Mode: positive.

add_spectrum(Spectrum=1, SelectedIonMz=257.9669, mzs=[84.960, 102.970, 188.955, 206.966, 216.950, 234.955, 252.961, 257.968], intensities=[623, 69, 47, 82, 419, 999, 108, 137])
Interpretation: Likely inorganic or metal-containing ion. (p = 0.80). Observed at 9.0 min.

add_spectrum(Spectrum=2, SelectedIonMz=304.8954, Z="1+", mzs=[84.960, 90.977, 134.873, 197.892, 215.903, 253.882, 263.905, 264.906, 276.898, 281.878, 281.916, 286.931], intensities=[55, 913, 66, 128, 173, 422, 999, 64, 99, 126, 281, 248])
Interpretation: Likely inorganic or metal-containing ion. (p = 0.80). Observed at 8.7 min.

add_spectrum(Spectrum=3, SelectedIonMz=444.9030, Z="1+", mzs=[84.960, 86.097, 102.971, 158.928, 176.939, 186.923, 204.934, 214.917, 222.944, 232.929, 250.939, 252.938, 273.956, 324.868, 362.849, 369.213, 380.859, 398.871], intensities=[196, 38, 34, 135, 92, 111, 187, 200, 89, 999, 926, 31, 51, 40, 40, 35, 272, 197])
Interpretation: Likely inorganic or metal-containing ion. (p = 0.80). Observed at 8.5 min.

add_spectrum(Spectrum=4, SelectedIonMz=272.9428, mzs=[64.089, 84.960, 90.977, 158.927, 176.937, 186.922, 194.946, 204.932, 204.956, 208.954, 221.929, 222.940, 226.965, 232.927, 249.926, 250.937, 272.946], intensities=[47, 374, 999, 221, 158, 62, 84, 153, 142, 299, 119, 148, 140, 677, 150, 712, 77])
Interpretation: Likely inorganic or metal-containing ion. (p = 0.80). Observed at 8.8 min.

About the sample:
Preparation in this study: Cell extracts analysed by UPLC (ACQUITY I-Class) coupled to Q Exactive HRMS/MS in positive ionisation mode; apolar metabolites focused.
Run details: method: positive mode LC-MS, Q Exactive; material: cancer cell extract; run type: medium control
Data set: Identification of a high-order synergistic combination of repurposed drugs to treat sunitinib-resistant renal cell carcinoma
